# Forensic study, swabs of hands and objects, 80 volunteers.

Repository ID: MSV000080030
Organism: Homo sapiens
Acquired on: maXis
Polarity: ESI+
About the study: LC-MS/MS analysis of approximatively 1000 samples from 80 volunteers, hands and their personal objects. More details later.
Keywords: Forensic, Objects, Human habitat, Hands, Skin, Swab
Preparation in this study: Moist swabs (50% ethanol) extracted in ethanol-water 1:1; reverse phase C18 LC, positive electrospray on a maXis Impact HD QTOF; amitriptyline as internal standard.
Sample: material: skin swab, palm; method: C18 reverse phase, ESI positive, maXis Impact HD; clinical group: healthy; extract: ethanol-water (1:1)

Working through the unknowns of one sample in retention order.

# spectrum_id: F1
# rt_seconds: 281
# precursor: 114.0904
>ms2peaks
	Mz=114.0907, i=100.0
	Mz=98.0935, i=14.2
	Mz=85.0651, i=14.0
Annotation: The ion is C6H12NO+. This scan alone may not settle the call.

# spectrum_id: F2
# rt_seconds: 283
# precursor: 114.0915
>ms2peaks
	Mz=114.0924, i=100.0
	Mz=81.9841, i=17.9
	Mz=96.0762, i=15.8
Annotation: The ion is C6H12NO+. This scan alone may not settle the call.

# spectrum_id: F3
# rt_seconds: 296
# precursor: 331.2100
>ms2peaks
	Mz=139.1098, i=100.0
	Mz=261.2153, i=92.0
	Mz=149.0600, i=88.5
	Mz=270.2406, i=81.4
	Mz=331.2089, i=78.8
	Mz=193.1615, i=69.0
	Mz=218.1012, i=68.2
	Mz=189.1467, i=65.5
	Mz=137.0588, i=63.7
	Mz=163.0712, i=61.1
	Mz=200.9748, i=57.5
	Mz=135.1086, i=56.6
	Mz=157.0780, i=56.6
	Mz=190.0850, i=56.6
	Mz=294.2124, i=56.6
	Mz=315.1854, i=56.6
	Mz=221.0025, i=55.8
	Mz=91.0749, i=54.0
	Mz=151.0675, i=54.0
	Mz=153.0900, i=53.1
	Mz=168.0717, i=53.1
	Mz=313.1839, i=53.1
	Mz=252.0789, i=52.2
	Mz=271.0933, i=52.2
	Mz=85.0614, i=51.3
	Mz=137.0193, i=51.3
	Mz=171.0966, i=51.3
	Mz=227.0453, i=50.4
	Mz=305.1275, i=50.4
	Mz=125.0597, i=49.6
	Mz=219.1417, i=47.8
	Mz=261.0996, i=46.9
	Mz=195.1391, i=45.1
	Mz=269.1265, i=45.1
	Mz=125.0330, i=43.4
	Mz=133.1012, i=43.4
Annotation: Ion formula probably C17H31O6+. This scan alone may not settle the call. Much of the strong signal is not assigned to this ion.

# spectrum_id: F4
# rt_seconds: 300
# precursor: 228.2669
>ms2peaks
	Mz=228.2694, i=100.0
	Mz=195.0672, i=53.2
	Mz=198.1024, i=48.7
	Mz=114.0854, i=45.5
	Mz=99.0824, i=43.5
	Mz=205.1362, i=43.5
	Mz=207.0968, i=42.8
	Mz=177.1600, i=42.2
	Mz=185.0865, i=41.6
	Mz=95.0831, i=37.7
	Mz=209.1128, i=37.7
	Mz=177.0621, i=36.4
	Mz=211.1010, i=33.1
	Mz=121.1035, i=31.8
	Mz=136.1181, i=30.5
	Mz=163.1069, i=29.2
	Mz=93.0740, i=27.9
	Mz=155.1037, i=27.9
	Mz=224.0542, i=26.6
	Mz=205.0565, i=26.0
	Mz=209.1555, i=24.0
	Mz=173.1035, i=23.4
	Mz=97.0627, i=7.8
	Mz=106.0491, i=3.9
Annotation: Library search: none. No confident formula.

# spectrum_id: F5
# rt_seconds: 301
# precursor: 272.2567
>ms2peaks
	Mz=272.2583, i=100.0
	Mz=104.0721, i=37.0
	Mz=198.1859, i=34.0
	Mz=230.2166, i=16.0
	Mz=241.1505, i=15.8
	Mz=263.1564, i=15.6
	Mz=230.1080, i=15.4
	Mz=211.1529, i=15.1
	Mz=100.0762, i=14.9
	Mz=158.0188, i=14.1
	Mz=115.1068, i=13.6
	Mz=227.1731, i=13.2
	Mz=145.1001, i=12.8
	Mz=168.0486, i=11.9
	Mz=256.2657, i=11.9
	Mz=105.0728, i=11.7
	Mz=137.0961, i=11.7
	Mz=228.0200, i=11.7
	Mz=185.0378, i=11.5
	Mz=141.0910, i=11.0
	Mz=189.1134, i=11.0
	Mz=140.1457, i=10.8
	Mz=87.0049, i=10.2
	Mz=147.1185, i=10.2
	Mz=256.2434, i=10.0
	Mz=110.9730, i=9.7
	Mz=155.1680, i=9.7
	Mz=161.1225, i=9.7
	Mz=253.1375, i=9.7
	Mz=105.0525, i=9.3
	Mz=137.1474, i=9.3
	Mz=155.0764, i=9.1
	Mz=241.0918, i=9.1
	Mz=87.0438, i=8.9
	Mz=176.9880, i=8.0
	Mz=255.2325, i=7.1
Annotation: Ion formula probably C16H34NO2+.

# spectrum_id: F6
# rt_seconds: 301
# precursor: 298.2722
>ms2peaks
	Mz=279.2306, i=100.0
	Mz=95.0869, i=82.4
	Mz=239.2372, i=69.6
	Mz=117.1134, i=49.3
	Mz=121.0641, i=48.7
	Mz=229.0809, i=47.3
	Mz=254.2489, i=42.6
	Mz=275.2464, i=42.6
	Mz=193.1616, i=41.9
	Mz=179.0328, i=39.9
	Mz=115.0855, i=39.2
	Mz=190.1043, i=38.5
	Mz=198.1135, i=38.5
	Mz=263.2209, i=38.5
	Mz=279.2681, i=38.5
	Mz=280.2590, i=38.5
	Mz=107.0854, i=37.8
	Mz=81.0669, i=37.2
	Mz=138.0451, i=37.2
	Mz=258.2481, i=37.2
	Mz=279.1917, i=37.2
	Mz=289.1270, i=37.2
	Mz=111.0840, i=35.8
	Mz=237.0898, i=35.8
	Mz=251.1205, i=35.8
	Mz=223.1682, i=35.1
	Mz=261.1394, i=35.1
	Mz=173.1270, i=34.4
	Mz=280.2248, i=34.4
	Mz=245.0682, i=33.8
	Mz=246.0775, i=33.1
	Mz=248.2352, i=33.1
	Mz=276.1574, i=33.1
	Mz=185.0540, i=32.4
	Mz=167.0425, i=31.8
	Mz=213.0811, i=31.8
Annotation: The ion is C18H36NO2+. Much of the strong signal is not assigned to this ion.

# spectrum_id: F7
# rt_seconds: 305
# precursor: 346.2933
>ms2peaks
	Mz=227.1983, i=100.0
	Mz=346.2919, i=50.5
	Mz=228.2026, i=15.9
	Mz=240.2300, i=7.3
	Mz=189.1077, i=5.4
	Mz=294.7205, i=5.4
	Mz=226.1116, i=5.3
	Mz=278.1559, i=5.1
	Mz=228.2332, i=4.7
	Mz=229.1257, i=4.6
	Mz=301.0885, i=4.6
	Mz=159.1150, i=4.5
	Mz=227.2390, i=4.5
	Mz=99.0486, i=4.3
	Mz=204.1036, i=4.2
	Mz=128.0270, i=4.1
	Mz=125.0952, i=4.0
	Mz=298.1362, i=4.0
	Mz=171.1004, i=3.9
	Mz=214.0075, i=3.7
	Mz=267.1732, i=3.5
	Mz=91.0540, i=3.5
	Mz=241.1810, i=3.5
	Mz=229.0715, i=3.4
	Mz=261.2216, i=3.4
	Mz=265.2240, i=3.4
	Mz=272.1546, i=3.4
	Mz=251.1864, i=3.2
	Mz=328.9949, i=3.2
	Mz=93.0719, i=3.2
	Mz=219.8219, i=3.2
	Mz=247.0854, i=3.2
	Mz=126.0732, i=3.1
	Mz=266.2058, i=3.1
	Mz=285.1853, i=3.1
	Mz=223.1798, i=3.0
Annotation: Ion formula probably C19H40NO4+.
Peak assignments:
- 346.2919 C19H40NO4+ precursor
- 240.2300 C15H30NO+
- 227.1983 C14H27O2+

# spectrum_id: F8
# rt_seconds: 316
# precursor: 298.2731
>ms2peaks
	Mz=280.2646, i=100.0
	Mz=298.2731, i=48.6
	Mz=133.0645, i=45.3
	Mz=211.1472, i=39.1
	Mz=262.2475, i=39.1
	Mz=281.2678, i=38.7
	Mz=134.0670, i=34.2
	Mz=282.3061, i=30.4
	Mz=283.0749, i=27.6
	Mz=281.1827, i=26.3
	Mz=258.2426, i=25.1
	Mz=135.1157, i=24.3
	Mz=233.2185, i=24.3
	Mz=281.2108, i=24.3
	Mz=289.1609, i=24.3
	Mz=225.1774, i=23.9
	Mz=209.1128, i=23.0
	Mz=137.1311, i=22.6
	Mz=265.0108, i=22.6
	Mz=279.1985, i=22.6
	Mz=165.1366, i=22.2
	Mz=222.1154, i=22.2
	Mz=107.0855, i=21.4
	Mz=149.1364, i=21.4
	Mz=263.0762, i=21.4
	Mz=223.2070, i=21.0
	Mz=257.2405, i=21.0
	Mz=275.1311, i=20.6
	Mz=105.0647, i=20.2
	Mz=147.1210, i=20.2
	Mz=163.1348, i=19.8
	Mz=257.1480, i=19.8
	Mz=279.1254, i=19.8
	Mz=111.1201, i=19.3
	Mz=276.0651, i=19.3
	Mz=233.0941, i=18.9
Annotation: The ion is C18H36NO2+. Much of the strong signal is not assigned to this ion.

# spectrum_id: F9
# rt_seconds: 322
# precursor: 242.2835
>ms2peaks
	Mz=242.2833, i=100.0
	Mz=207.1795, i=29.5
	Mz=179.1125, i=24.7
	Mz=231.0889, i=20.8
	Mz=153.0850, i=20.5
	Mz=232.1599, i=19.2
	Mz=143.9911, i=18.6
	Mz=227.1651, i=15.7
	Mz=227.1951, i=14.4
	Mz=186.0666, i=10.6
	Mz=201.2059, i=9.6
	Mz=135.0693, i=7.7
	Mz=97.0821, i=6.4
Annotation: The ion is C16H36N+. Much of the strong signal is not assigned to this ion.

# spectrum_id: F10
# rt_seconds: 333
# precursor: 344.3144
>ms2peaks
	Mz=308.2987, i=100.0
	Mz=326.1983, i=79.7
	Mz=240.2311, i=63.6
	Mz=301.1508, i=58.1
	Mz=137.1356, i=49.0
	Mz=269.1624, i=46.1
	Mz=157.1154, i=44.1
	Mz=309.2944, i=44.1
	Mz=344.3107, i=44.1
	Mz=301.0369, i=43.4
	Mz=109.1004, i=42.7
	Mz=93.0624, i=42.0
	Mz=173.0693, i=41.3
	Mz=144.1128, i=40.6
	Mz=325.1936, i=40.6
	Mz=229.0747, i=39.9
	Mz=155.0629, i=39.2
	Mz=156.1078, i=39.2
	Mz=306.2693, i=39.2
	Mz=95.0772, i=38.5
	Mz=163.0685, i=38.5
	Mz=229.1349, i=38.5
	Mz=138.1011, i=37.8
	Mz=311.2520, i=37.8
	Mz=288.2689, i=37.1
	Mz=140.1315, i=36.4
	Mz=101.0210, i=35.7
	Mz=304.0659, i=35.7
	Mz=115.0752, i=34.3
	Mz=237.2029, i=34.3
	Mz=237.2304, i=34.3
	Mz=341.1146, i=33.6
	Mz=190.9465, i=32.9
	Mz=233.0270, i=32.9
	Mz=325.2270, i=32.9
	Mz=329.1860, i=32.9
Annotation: Ion formula probably C20H42NO3+. Much of the strong signal is not assigned to this ion.

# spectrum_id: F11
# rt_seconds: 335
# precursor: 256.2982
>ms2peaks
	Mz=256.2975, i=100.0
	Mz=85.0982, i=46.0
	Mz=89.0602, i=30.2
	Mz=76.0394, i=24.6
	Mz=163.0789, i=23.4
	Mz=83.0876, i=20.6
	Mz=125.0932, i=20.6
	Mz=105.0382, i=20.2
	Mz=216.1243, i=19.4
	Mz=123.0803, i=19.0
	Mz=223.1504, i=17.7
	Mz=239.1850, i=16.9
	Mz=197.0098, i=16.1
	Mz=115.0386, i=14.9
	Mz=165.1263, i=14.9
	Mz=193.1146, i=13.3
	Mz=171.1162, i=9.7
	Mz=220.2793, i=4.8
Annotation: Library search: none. No confident formula.

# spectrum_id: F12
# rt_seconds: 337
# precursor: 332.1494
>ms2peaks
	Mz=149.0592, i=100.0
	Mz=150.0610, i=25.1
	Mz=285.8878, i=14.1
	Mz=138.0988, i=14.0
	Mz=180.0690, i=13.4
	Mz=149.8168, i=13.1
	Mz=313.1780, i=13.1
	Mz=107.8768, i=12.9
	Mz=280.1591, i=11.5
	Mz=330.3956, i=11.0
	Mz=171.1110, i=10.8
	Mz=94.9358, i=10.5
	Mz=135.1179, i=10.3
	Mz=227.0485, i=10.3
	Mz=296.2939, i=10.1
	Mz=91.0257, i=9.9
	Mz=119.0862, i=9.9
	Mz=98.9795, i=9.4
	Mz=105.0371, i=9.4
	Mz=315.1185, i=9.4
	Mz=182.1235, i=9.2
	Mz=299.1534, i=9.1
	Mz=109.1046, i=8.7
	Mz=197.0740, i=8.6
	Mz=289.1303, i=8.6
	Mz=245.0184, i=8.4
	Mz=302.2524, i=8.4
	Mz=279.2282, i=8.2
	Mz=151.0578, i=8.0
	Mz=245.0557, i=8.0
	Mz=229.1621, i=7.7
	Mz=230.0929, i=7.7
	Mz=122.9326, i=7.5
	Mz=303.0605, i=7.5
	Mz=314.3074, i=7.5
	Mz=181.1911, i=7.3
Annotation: Ion formula probably C18H22NO5+. Much of the strong signal is not assigned to this ion.

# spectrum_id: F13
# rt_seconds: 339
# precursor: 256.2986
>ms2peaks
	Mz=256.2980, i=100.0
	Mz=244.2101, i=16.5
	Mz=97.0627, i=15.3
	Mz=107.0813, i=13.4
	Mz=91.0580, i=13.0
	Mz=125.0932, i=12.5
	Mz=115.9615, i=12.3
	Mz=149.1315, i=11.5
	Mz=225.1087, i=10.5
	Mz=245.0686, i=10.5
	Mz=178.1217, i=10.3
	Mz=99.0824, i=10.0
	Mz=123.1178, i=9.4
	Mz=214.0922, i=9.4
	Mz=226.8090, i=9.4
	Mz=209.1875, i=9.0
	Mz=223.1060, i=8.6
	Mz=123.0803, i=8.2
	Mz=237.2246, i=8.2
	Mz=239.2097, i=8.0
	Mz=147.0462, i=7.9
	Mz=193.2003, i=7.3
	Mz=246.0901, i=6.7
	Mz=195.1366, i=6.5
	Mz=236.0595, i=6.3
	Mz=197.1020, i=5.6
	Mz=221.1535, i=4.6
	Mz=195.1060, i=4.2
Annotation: Ion formula probably C17H38N+.

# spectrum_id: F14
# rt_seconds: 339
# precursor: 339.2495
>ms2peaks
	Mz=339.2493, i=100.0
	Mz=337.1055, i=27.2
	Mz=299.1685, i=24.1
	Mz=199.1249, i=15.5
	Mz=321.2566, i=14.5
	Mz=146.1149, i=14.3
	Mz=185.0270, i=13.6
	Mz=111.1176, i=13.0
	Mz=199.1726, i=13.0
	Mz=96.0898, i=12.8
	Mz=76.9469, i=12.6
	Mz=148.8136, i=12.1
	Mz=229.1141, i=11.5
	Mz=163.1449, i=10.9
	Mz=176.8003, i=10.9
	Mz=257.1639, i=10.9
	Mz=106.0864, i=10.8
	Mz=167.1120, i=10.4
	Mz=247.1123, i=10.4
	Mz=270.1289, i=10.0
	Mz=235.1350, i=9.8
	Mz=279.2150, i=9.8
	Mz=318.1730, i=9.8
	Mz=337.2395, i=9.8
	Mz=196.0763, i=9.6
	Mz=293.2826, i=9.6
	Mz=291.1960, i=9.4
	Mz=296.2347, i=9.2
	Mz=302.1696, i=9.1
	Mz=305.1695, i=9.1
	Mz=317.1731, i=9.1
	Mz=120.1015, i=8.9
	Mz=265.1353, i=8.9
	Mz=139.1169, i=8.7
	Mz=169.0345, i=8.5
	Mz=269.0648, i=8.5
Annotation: Ion formula probably C18H36NaO4+. This ion alone may not settle the call. Much of the strong signal is not assigned to this ion.

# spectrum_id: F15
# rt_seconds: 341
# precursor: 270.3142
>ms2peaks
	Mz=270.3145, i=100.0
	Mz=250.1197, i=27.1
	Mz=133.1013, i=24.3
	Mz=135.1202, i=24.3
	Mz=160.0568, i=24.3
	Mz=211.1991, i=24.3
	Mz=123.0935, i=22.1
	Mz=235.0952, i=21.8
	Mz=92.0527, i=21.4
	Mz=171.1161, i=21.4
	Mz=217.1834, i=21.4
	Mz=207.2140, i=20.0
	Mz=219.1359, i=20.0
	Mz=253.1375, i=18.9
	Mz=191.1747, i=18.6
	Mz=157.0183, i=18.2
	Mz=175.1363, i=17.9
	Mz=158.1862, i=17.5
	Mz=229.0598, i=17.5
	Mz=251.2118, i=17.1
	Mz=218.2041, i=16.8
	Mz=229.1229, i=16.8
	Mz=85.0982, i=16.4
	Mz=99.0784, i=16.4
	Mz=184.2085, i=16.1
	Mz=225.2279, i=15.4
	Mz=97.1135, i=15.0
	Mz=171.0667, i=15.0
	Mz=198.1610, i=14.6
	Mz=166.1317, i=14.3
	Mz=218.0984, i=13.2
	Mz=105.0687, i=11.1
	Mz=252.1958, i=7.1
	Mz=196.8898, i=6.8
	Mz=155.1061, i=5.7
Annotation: Ion formula probably C18H40N+. Much of the strong signal is not assigned to this ion.

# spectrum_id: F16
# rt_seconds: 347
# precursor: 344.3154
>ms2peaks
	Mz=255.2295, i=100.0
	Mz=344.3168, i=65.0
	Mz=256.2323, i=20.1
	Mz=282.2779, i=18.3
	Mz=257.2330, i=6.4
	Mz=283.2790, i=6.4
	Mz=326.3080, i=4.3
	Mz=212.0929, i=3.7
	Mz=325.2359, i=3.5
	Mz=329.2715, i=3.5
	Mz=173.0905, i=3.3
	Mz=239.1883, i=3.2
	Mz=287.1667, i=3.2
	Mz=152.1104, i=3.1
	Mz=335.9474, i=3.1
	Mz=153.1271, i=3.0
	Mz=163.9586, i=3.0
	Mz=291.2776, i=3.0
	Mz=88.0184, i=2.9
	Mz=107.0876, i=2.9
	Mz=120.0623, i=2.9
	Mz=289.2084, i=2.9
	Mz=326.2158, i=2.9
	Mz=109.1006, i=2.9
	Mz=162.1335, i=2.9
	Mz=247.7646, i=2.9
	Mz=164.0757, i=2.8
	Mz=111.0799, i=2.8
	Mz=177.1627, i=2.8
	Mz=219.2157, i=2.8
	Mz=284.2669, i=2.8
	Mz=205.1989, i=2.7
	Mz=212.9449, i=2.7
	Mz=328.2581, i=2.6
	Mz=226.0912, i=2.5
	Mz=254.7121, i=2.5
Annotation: Ion formula probably C20H42NO3+. This scan alone may not settle the call.
Peak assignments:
- 344.3168 C20H42NO3+ precursor
- 282.2779 C18H36NO+ loss of C2H6O2
- 255.2295 C16H31O2+ loss of C4H11NO
